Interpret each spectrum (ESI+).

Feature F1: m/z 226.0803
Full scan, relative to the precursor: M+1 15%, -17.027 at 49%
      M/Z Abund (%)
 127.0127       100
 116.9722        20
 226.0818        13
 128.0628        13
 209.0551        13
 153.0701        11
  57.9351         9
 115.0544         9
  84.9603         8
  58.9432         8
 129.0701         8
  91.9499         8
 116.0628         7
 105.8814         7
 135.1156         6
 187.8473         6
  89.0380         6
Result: Composition C12H15ClNO+; not identified further. The selected precursor is its M+2 isotope peak. RT 1236 s. CE 53.

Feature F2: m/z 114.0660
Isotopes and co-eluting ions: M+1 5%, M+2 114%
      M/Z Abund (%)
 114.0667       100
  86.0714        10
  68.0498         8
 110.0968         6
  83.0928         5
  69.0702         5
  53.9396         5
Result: Ion C4H8N3O+, likely [M+H]+ of C4H7N3O; structure open. RT 1239 s. CE 53.

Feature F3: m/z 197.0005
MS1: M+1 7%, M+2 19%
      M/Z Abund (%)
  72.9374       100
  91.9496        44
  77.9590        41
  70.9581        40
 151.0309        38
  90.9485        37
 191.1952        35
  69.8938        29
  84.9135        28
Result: Likely inorganic or metal-containing ion. RT 1236 s. CE 53.

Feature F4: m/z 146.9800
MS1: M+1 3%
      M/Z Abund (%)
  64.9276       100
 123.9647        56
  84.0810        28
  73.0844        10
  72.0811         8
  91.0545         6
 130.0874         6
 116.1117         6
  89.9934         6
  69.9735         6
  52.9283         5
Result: Likely inorganic or metal-containing ion. RT 1242 s. CE 53.

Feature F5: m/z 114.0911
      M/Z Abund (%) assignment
 114.0916       100 precursor
  86.0718        20
  68.0499        18 C4H6N+ loss of C2H6O
  79.0547        15 C6H7+ loss of H2O + NH3
  86.0602        15 C4H8NO+ loss of C2H4
Result: Composition C6H12NO+; not identified further. The spectrum may be mixed. RT 1242 s. CE 53.
Possible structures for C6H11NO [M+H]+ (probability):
12% 1-Ethyl-2-pyrrolidinone, CCN1CCCC1=O
10% Caprolactam, OC1=NCCCCC1
78% other

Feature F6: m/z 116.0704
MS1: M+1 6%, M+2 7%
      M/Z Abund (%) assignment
  70.0654       100 C4H8N+ loss of CH2O2
 116.0709        14 precursor
  88.0396         8 C3H6NO2+ loss of C2H4
  71.0130         8 C3H3O2+ loss of C2H7N
 100.9339         2
  82.9965         2
  70.9340         2
  58.0654         2
Result: Tentatively Proline, O=C(O)C1CCCN1 (C5H9NO2, [M+H]+). Class: Carboxylic acids and derivatives. RT 1238 s. CE 53.
Possible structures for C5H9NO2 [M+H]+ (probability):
59% Proline, O=C(O)C1CCCN1
41% other

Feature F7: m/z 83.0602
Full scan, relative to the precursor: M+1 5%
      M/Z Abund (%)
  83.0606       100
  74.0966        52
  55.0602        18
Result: Composition C4H7N2+; not identified further. A better scan would help confirm this. RT 1242 s. CE 53.

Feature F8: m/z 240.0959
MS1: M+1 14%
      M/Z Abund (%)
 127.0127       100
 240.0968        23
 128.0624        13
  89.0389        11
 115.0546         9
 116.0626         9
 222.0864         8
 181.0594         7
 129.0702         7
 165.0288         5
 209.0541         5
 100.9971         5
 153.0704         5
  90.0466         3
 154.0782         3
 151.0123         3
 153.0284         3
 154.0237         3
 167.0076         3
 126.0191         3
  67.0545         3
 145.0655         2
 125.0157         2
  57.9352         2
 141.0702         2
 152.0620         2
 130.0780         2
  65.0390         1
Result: Composition C13H17ClNO+; not identified further. The selected precursor is its M+2 isotope peak. RT 1238 s. CE 53.

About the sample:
Source: Rattus norvegicus
MS platform: Thermo Q Exactive Orbitrap
Health: control (group housed)
Time: 3 weeks treatment
Material: serum
Treatment: vehicle (saline)
This injection: group: Control
Project: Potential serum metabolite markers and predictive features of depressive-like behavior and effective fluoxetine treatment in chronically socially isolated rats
